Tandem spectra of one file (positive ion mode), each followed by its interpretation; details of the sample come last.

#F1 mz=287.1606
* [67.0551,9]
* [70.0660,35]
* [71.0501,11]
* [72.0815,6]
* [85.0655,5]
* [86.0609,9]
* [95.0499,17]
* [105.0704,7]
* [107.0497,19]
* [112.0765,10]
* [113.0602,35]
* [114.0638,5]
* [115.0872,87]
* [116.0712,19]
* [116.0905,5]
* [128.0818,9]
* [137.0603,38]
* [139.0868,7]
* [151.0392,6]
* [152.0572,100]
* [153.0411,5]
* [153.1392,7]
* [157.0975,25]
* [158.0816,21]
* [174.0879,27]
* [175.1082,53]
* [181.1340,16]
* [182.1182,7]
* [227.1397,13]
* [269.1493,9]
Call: Neutral losses: C2H4O2 to 227.1397. Ion C13H23N2O5+, likely [M+H]+ of C13H22N2O5; structure open. tR 154 s.

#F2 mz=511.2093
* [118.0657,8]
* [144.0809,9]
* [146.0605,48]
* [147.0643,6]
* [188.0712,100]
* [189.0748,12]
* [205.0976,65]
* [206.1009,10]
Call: Low-mass fragments fit 146.0605 C9H8NO+, 118.0657 C8H8N+. tR 159 s.

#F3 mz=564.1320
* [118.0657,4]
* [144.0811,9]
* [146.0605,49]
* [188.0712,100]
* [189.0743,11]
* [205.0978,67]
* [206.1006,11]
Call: Low-mass fragments fit 146.0605 C9H8NO+, 144.0811 C10H10N+. tR 159 s.

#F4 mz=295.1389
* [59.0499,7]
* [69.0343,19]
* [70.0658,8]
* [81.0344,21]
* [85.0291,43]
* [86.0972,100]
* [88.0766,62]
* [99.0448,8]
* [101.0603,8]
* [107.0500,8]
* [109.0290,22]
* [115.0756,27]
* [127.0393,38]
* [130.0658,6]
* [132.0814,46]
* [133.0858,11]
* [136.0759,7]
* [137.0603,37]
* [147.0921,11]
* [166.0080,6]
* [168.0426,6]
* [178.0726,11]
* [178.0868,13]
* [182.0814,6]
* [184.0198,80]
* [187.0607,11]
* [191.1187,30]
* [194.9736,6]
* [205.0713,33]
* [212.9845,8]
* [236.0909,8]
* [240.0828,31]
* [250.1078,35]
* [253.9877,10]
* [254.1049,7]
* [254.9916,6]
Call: Neutral losses: C6H12O6 to 115.0756. Low-mass fragments fit 147.0921 C9H11N2+, 132.0814 C9H10N+, 115.0756 C6H11O2+, 88.0766 C4H10NO+, 86.0972 C5H12N+, 85.0291 C4H5O2+, 81.0344 C5H5O+, 69.0343 C4H5O+. tR 160 s.

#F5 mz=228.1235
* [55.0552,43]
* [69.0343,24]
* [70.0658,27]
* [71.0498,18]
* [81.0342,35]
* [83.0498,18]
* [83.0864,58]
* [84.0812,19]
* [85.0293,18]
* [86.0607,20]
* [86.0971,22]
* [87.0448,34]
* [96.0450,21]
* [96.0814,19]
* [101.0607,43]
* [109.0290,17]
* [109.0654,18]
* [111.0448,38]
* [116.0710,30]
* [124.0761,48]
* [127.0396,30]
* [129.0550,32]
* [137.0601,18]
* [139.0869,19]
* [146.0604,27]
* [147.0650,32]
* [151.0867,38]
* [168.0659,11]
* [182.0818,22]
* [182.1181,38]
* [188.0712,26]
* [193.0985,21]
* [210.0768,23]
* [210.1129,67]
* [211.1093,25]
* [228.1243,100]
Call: Neutral losses: H2O to 210.1129, CH2O2 to 182.1181, C2H6O to 182.0818, C5H8O4 to 96.0814. Ion C11H18NO4+, likely [M+H]+ of C11H17NO4; structure open. tR 170 s.

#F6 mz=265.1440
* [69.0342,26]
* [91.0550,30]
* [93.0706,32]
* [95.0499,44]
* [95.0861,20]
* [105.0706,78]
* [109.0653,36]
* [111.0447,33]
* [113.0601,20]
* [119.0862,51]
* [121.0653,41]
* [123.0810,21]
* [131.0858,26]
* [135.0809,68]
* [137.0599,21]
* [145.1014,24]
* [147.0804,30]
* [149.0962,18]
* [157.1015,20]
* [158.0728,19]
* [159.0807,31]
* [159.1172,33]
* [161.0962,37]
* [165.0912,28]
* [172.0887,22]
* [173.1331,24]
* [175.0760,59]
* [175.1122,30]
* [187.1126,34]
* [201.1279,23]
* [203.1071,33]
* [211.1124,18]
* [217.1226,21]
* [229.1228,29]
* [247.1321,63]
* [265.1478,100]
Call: Neutral losses: 2 H2O to 229.1228, 3 H2O to 211.1124, CH2O2 + H2O to 201.1279, C6H10O4 to 119.0862. Low-mass fragments fit 135.0809 C9H11O+, 121.0653 C8H9O+, 119.0862 C9H11+, 111.0447 C6H7O2+, 109.0653 C7H9O+, 105.0706 C8H9+, 95.0499 C6H7O+, 93.0706 C7H9+. tR 171 s.

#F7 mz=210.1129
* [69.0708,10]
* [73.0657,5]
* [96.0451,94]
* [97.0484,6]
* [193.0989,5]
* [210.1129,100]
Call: Tentative composition C11H16NO3+. tR 181 s.
Possible structures for C11H15NO3 [M+H]+ (probability): 6-(4-oxo-1-pyridinyl)hexanoic acid, O=C(O)CCCCCn1ccc(=O)cc1, p=0.11; 6-pyridin-3-yloxyhexanoic acid, O=C(O)CCCCCOc1cccnc1, p=0.05; none of these, p=0.84

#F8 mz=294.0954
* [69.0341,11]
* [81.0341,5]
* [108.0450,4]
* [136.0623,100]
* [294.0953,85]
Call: Tentative composition C12H17NNaO6+. Another ion of the same compound would help confirm this. Some main peaks are unassigned, so the spectrum may be mixed. tR 186 s.

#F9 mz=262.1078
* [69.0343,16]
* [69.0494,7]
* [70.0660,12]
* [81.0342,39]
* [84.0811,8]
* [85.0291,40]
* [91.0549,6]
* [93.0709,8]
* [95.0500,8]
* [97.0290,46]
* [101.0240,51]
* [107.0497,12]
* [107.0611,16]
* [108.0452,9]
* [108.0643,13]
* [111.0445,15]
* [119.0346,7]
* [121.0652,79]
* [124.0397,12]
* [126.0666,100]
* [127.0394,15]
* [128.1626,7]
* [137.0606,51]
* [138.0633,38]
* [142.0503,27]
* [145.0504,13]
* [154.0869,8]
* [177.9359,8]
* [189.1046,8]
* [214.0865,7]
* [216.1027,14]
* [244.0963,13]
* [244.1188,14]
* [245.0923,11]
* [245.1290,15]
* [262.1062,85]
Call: Neutral losses: CH2O2 to 216.1027. Low-mass fragments fit 142.0503 C6H8NO3+, 137.0606 C8H9O2+, 126.0666 C5H8N3O+, 121.0652 C8H9O+, 101.0240 C4H5O3+, 97.0290 C5H5O2+, 85.0291 C4H5O2+, 81.0342 C5H5O+. tR 203 s.

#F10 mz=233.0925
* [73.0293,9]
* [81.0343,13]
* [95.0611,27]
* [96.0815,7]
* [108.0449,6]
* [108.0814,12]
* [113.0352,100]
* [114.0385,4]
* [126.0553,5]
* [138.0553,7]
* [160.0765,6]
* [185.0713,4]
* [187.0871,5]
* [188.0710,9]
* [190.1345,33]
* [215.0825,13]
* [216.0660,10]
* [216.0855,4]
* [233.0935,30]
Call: Neutral losses: NH3 to 216.0660, H2O to 215.0825. Ion C12H13N2O3+, likely [M+H]+ of C12H12N2O3; structure open. tR 219 s.

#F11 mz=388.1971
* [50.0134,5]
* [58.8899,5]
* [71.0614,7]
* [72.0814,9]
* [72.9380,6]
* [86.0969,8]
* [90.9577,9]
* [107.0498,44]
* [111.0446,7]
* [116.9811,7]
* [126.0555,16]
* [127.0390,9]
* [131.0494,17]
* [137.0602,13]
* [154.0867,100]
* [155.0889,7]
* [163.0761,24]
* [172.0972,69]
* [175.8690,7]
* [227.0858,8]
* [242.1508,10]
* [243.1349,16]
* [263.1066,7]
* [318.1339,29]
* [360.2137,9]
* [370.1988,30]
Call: Tentative composition C18H30NO8+. tR 224 s.

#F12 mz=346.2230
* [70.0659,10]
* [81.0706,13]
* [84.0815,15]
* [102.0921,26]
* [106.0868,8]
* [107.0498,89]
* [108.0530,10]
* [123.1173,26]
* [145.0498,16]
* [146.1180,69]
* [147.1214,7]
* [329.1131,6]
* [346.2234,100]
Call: Tentative composition C17H32NO6+. This spectrum alone may not be enough to confirm it. tR 231 s.
Possible structures for C17H31NO6 [M+H]+ (probability): CC1(C)CC(O)CC(C)(C)N1CCOC(=O)CCC(=O)OCCO (in silico), p=0.10; COC(=O)CC(OCCN1C(C)(C)CC(O)CC1(C)C)C(=O)OC, p=0.08; none of these, p=0.82

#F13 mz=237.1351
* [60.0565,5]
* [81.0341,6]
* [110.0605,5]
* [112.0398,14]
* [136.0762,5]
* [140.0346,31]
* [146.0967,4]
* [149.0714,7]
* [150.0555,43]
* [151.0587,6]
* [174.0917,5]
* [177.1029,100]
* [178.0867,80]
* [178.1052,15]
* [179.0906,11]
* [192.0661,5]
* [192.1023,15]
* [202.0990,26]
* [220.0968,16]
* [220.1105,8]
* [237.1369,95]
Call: Neutral losses: H2O + NH3 to 202.0990. Ion C11H17N4O2+, likely [M+H]+ of C11H16N4O2; structure open. tR 244 s.

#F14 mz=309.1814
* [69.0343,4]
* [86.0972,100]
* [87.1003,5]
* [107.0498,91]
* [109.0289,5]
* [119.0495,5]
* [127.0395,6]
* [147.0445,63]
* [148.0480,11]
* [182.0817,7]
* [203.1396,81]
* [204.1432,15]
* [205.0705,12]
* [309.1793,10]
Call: Ion C16H25N2O4+, likely [M+H]+ of C16H24N2O4; structure open. Class: Carboxylic acids and derivatives. tR 249 s.

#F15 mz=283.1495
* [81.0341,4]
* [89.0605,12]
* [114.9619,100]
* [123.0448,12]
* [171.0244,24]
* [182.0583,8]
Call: Tentative composition C12H28O3PS+. tR 267 s.

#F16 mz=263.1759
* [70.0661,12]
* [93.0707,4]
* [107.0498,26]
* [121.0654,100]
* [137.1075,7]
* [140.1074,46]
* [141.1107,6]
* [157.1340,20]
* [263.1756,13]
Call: Tentative composition C15H23N2O2+. tR 272 s.

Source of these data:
Sample origin: Cyrtopodium glutiniferum
Mass spectrometer: Q Exactive Plus
Preparation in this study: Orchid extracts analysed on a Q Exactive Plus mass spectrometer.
Project: Cyrtopodium glutiniferum Atlantic Forest
Accession: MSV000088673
